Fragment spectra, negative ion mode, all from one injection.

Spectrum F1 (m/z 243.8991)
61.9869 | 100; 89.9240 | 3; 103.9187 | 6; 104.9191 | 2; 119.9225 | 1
Likely inorganic or metal-containing ion. This scan alone may not settle the call. (p = 0.78). Eluted at 138 s. CE 60.

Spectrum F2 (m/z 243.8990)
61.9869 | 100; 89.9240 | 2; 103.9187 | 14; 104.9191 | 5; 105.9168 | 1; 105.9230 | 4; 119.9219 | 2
Likely inorganic or metal-containing ion. This scan alone may not settle the call. (p = 0.78). Eluted at 113 s. CE 60.

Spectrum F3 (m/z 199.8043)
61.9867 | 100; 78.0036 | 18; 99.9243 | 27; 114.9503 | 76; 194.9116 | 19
Likely inorganic or metal-containing ion. This scan alone may not settle the call. (p = 0.78). Eluted at 64 s. CE 60.

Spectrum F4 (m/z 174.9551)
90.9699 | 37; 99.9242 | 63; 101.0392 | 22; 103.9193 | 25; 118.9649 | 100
Likely inorganic or metal-containing ion. (p = 0.80). Eluted at 138 s. CE 60.

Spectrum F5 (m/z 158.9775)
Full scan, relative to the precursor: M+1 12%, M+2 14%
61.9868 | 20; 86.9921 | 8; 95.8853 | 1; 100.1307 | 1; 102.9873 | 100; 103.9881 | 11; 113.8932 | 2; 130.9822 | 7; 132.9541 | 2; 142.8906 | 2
Likely inorganic or metal-containing ion. (p = 0.80). Eluted at 67 s. CE 60.

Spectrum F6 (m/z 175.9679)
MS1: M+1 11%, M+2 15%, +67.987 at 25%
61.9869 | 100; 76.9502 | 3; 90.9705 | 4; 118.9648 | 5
Likely inorganic or metal-containing ion. (p = 0.80). Eluted at 85 s. CE 60.

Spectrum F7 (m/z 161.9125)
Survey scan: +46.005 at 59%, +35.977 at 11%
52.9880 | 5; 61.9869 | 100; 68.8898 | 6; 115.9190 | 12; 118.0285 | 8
Likely inorganic or metal-containing ion. (p = 0.80). Eluted at 120 s. CE 60.

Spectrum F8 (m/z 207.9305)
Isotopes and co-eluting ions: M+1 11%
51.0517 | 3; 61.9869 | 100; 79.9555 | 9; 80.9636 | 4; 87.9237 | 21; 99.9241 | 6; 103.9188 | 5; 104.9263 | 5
Likely inorganic or metal-containing ion. (p = 0.80). Eluted at 130 s. CE 60.

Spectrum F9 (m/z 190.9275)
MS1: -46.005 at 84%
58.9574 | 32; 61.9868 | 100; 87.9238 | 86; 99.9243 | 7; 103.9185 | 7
Likely inorganic or metal-containing ion. (p = 0.80). Eluted at 66 s. CE 60.

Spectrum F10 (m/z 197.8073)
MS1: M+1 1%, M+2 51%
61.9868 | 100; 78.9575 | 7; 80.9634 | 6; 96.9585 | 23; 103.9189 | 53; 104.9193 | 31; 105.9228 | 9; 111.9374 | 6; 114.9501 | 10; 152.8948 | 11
Likely inorganic or metal-containing ion. (p = 0.80). Eluted at 114 s. CE 60.

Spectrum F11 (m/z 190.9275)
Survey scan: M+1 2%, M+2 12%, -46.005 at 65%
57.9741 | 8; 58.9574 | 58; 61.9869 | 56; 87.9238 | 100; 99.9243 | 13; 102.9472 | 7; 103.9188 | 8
Likely inorganic or metal-containing ion. (p = 0.80). Eluted at 124 s. CE 60.

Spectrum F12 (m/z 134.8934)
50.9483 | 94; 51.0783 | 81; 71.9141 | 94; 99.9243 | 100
Likely inorganic or metal-containing ion. (p = 0.65). Eluted at 140 s. CE 60.

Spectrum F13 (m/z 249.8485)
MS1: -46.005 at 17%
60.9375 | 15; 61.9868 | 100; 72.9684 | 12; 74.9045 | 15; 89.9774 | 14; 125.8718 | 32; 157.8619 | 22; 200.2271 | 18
Likely inorganic or metal-containing ion. (p = 0.80). Eluted at 128 s. CE 60.

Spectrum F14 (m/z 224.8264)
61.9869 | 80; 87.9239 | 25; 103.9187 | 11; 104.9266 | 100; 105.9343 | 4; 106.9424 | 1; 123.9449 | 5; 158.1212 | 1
Likely inorganic or metal-containing ion. (p = 0.80). Eluted at 128 s. CE 60.

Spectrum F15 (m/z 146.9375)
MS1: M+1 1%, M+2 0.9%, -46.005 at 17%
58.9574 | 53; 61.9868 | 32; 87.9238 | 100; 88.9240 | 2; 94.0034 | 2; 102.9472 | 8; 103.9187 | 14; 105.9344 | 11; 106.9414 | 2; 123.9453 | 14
Likely inorganic or metal-containing ion. (p = 0.80). Eluted at 126 s. CE 60.

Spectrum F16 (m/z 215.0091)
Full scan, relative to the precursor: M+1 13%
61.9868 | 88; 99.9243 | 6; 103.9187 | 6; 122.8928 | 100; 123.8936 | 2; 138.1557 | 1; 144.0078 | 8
Likely inorganic or metal-containing ion. (p = 0.80). Eluted at 122 s. CE 60.

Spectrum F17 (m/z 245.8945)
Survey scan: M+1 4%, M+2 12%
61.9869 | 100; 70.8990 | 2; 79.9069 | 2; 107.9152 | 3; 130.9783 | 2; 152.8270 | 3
Likely inorganic or metal-containing ion. (p = 0.65). Eluted at 111 s. CE 60.

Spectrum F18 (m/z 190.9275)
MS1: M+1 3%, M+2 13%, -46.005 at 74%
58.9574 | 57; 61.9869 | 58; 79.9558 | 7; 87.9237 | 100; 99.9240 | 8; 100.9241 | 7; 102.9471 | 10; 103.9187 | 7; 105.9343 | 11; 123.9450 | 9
Likely inorganic or metal-containing ion. (p = 0.80). Eluted at 136 s. CE 60.

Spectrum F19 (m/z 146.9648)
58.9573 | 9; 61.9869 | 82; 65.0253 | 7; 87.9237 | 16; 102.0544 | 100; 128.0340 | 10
Likely inorganic or metal-containing ion. This scan alone may not settle the call. (p = 0.76) The spectrum may be mixed. Eluted at 90 s. CE 60.

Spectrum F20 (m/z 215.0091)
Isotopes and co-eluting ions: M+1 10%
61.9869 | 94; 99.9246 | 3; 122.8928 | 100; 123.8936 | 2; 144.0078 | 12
Likely inorganic or metal-containing ion. (p = 0.80). Eluted at 134 s. CE 60.

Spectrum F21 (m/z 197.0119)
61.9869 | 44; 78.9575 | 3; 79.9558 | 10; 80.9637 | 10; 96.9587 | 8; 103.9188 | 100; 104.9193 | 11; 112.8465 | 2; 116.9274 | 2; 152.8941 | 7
Likely inorganic or metal-containing ion. (p = 0.80) The spectrum may be mixed. Eluted at 111 s. CE 60.

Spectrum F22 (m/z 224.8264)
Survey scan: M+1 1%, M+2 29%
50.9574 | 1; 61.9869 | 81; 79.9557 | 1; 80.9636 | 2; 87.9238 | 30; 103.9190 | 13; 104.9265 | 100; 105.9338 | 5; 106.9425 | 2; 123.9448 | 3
Likely inorganic or metal-containing ion. (p = 0.80). Eluted at 116 s. CE 60.

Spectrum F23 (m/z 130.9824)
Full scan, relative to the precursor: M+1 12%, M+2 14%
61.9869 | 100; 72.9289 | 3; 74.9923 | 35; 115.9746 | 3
Likely inorganic or metal-containing ion. (p = 0.65). Eluted at 81 s. CE 60.

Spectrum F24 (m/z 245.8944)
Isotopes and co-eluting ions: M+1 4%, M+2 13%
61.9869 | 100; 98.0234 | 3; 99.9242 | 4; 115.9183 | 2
Likely inorganic or metal-containing ion. This scan alone may not settle the call. (p = 0.78). Eluted at 136 s. CE 60.

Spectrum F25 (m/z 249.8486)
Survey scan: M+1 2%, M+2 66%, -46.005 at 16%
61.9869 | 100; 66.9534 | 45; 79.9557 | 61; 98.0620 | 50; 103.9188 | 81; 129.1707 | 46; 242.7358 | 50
Likely inorganic or metal-containing ion. (p = 0.65). Eluted at 140 s. CE 60.

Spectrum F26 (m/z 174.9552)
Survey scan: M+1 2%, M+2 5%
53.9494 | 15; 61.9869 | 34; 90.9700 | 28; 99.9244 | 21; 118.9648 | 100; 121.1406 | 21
Likely inorganic or metal-containing ion. (p = 0.80). Eluted at 113 s. CE 60.

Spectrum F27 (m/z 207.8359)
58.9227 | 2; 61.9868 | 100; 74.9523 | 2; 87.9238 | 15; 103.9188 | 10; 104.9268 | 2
Likely inorganic or metal-containing ion. (p = 0.80) The spectrum may be mixed. Eluted at 64 s. CE 60.

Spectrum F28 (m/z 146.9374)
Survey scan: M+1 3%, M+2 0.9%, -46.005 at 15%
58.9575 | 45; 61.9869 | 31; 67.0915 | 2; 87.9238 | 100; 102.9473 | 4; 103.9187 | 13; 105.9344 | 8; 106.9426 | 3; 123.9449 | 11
Likely inorganic or metal-containing ion. (p = 0.80). Eluted at 64 s. CE 60.

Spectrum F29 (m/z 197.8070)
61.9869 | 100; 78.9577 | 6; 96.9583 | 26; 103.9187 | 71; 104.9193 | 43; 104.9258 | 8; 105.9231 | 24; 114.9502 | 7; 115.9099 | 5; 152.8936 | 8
Likely inorganic or metal-containing ion. (p = 0.80). Eluted at 126 s. CE 60.

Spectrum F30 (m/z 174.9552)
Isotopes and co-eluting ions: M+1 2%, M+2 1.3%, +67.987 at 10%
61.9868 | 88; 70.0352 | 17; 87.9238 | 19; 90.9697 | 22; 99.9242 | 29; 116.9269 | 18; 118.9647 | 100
Likely inorganic or metal-containing ion. (p = 0.80). Eluted at 88 s. CE 60.

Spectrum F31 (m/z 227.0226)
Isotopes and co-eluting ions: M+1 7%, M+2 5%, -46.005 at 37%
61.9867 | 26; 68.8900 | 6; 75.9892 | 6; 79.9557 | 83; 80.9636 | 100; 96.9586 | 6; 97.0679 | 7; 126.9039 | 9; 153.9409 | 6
Likely inorganic or metal-containing ion. (p = 0.80). Eluted at 109 s. CE 60.

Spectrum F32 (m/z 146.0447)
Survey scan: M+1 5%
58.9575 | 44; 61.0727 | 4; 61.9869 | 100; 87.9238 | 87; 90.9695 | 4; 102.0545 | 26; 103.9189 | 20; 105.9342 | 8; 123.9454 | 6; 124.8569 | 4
Tentative composition C5H8NO4-. Some main peaks are unassigned, so the spectrum may be mixed. Eluted at 103 s. CE 60.

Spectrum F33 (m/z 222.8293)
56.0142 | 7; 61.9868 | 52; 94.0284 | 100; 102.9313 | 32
Likely inorganic or metal-containing ion. This scan alone may not settle the call. (p = 0.78). Eluted at 128 s. CE 60.

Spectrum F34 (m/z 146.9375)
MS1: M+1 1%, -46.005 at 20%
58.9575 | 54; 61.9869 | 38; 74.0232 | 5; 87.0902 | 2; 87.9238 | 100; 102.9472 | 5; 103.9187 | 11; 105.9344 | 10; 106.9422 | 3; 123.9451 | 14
Likely inorganic or metal-containing ion. (p = 0.80). Eluted at 138 s. CE 60.

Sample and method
Source: Rattus norvegicus
Mass spectrometer: Thermo Q Exactive Orbitrap
Time: 2 weeks
Health: CCl4-induced liver fibrosis
Material: feces
Dose: 100 mg/kg body weight
Sample metadata: treatment: 40% CCl4 + corn oil(Two times each week); sample source: Sily
Title: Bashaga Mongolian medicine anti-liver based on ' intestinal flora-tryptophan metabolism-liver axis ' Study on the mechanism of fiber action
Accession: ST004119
